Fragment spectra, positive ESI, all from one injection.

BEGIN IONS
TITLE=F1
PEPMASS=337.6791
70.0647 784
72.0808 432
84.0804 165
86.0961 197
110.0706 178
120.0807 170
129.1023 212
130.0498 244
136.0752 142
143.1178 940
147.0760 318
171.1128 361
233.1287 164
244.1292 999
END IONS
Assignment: By mass alone: 136.0752 C8H10NO+, 129.1023 C6H13N2O+, 120.0807 C8H10N+, 86.0961 C5H12N+, 84.0804 C5H10N+, 72.0808 C4H10N+, 70.0647 C4H8N+. Possible markers: 120.0807 (phenylalanine immonium), 86.0961 (leucine or isoleucine immonium), 84.0804 (lysine or pipecolate immonium). RT 192 s.

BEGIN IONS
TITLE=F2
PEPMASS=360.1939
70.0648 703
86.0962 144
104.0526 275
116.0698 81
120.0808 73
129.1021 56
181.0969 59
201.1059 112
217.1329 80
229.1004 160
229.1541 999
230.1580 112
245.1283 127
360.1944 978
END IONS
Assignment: Likely formula C16H29N3O4S ([M+H]+, ion C16H30N3O4S+). Confidence 0.77. RT 193 s.
Fragment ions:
  70.0648 C4H8N+
  86.0962 C5H12N+
  104.0526 C4H10NS+
  116.0698 C5H10NO2+
  120.0808 C8H10N+
  129.1021 C6H13N2O+
  181.0969 C9H13N2O2+
  217.1329 C13H17N2O+
  229.1004 C10H17N2O2S+
  360.1944 C16H30N3O4S+ (precursor)
Possible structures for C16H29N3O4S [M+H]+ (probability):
  19% Met-Pro-Ile, CCC(C)C(NC(=O)C1CCCN1C(=O)C(N)CCSC)C(=O)O
  8% Met-Pro-Leu, CSCCC(N)C(=O)N1CCCC1C(=O)NC(CC(C)C)C(=O)O
  7% Met-Ile-Pro, CCC(C)C(NC(=O)C(N)CCSC)C(=O)N1CCCC1C(=O)O
  3% Met-Leu-Pro, CSCCC(N)C(=O)NC(CC(C)C)C(=O)N1CCCC1C(=O)O
  63% none of these

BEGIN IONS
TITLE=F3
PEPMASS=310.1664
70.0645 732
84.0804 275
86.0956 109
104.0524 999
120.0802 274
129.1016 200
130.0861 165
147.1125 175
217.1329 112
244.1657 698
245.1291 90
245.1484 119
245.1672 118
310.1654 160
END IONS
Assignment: The ion is C16H24NO5+. Possibly formed in the source. RT 194 s.

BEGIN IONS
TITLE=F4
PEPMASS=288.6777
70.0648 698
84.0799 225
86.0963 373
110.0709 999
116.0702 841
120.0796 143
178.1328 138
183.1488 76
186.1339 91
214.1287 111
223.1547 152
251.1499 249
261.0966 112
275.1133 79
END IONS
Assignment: By mass alone: 86.0963 C5H12N+, 84.0799 C5H10N+, 70.0648 C4H8N+. Possible markers: 86.0963 (leucine or isoleucine immonium), 84.0799 (lysine or pipecolate immonium), 70.0648 (proline immonium). RT 194 s.

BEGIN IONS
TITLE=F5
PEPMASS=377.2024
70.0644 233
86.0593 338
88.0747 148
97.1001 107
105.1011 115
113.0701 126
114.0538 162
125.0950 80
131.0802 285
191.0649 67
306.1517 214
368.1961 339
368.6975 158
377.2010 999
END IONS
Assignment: By mass alone: 114.0538 C5H8NO2+, 113.0701 C5H9N2O+, 105.1011 C4H13N2O+, 97.1001 C7H13+, 88.0747 C4H10NO+, 86.0593 C4H8NO+, 70.0644 C4H8N+. Possible markers: 70.0644 (proline immonium). RT 195 s.

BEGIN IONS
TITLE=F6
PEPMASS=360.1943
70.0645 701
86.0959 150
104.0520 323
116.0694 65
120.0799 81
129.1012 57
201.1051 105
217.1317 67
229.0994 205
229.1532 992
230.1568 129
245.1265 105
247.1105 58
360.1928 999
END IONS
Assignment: Likely formula C16H29N3O4S ([M+H]+, ion C16H30N3O4S+). Confidence 0.88. RT 195 s.
Fragment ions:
  70.0645 C4H8N+
  86.0959 C5H12N+
  104.0520 C4H10NS+
  116.0694 C5H10NO2+
  120.0799 C8H10N+
  129.1012 C6H13N2O+
  201.1051 C9H17N2OS+
  217.1317 C13H17N2O+
  229.0994 C10H17N2O2S+
  245.1265 C14H17N2O2+
  247.1105 C10H19N2O3S+
  360.1928 C16H30N3O4S+ (precursor)
Possible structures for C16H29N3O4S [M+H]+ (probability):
  20% Met-Pro-Leu, CSCCC(N)C(=O)N1CCCC1C(=O)NC(CC(C)C)C(=O)O
  17% Met-Pro-Ile, CCC(C)C(NC(=O)C1CCCN1C(=O)C(N)CCSC)C(=O)O
  63% none of these

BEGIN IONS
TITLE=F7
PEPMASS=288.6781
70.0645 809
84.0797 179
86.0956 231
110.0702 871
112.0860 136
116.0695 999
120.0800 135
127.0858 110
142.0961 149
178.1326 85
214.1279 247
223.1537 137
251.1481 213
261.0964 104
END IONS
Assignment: By mass alone: 86.0956 C5H12N+, 84.0797 C5H10N+, 70.0645 C4H8N+. Possible markers: 86.0956 (leucine or isoleucine immonium), 84.0797 (lysine or pipecolate immonium), 70.0645 (proline immonium). RT 195 s.

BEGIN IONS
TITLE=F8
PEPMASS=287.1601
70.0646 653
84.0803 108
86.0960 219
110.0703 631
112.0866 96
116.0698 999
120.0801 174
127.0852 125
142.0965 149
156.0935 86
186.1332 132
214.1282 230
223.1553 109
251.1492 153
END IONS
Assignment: Likely formula C13H22N2O5 ([M+H]+, ion C13H23N2O5+). Confidence 0.73. RT 195 s.
Fragment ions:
  70.0646 C4H8N+
  84.0803 C5H10N+
  86.0960 C5H12N+
  116.0698 C5H10NO2+
  120.0801 C8H10N+
  127.0852 C6H11N2O+

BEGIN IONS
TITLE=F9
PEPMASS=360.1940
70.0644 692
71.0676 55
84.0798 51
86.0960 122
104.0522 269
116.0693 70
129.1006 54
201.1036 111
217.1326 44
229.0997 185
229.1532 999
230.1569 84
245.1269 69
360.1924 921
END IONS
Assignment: Likely formula C16H29N3O4S ([M+H]+, ion C16H30N3O4S+). Confidence 0.88. RT 196 s.
Fragment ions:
  70.0644 C4H8N+
  84.0798 C5H10N+
  86.0960 C5H12N+
  104.0522 C4H10NS+
  116.0693 C5H10NO2+
  129.1006 C6H13N2O+
  201.1036 C9H17N2OS+
  217.1326 C13H17N2O+
  229.0997 C10H17N2O2S+
  245.1269 C14H17N2O2+
  360.1924 C16H30N3O4S+ (precursor)
Possible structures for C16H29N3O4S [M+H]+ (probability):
  20% Met-Pro-Leu, CSCCC(N)C(=O)N1CCCC1C(=O)NC(CC(C)C)C(=O)O
  17% Met-Pro-Ile, CCC(C)C(NC(=O)C1CCCN1C(=O)C(N)CCSC)C(=O)O
  63% none of these

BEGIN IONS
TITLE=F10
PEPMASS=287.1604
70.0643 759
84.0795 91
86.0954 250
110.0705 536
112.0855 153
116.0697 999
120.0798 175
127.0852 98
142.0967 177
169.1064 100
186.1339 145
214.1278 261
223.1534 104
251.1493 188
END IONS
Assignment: Likely formula C13H22N2O5 ([M+H]+, ion C13H23N2O5+). Confidence 0.73. RT 196 s.
Fragment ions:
  70.0643 C4H8N+
  84.0795 C5H10N+
  86.0954 C5H12N+
  116.0697 C5H10NO2+
  120.0798 C8H10N+
  127.0852 C6H11N2O+

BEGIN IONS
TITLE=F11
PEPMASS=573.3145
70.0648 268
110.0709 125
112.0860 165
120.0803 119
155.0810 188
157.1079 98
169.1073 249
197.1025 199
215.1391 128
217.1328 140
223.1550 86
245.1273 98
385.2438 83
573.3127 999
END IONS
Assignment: [M+H]+ of C27H40N8O6; a weak lead is NC(N)=NCCCC(N)C(=O)NCC(=O)N1CCCC1C(=O)NC(Cc1ccccc1)C(=O)N1CCCC1C(=O)O or something close to it. Likely class: Polypeptides. Confidence 0.52. RT 198 s.
Fragment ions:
  70.0648 C4H8N+
  110.0709 C5H8N3+
  112.0860 C5H10N3+
  120.0803 C8H10N+
  155.0810 C7H11N2O2+
  157.1079 C6H13N4O+
  169.1073 C7H13N4O+
  197.1025 C8H13N4O2+
  215.1391 C13H17N3+•
  217.1328 C13H17N2O+
  245.1273 C14H17N2O2+
  573.3127 C27H41N8O6+ (precursor)

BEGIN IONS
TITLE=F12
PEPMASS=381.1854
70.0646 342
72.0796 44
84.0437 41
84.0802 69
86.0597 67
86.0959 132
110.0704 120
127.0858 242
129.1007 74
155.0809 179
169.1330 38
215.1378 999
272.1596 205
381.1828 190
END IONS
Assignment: Best ion formula, uncertain: C15H29N2O9+. The call may need more than this one scan. Confidence 0.59. RT 198 s.
Fragment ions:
  70.0646 C4H8N+
  72.0796 C4H10N+
  84.0437 C4H6NO+
  84.0802 C5H10N+
  86.0597 C4H8NO+
  86.0959 C5H12N+
  127.0858 C6H11N2O+
  129.1007 C6H13N2O+
  155.0809 C7H11N2O2+
  215.1378 C10H19N2O3+
  381.1828 C15H29N2O9+ (precursor)

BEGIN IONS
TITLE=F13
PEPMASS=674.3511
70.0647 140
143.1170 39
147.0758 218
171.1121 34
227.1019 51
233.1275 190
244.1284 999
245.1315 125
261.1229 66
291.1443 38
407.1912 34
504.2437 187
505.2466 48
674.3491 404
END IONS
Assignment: [M+H]+ of C32H47N7O9; a weak lead is CC(N)C(=O)NC(C(=O)N1CCCC1C(=O)NC(Cc1ccc(O)cc1)C(=O)N1CCCC1C(=O)NC(CCC(N)=O)C(=O)O)C(C)C or something close to it. Confidence 0.50. RT 198 s.
Fragment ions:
  70.0647 C4H8N+
  147.0758 C5H11N2O3+
  233.1275 C13H17N2O2+
  261.1229 C14H17N2O3+
  674.3491 C32H48N7O9+ (precursor)
Possible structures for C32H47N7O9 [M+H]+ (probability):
  50% CC(N)C(=O)NC(C(=O)N1CCCC1C(=O)NC(Cc1ccc(O)cc1)C(=O)N1CCCC1C(=O)NC(CCC(N)=O)C(=O)O)C(C)C
  50% none of these

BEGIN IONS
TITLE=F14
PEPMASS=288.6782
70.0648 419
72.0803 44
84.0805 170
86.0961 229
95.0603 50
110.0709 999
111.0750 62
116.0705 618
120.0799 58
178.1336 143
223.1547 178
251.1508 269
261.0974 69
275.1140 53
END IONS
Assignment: By mass alone: 86.0961 C5H12N+, 84.0805 C5H10N+, 70.0648 C4H8N+. Possible markers: 86.0961 (leucine or isoleucine immonium), 84.0805 (lysine or pipecolate immonium), 70.0648 (proline immonium). RT 201 s.

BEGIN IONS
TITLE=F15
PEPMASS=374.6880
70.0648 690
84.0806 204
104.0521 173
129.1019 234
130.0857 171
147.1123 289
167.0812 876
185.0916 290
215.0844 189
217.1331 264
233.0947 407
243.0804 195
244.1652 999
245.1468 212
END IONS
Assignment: By mass alone: 129.1019 C6H13N2O+, 84.0806 C5H10N+, 70.0648 C4H8N+. Possible markers: 84.0806 (lysine or pipecolate immonium), 70.0648 (proline immonium). RT 202 s.

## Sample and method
Species: Burkholderia
Instrument: impact
Preparation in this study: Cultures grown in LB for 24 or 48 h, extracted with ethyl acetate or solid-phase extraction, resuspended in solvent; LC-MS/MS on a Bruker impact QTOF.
Sample: extract: solid-phase extraction; strain: Burkholderia cenocepacia C5424; medium: LB; time: 24 h
Study: Burkholderia trimethoprim LB
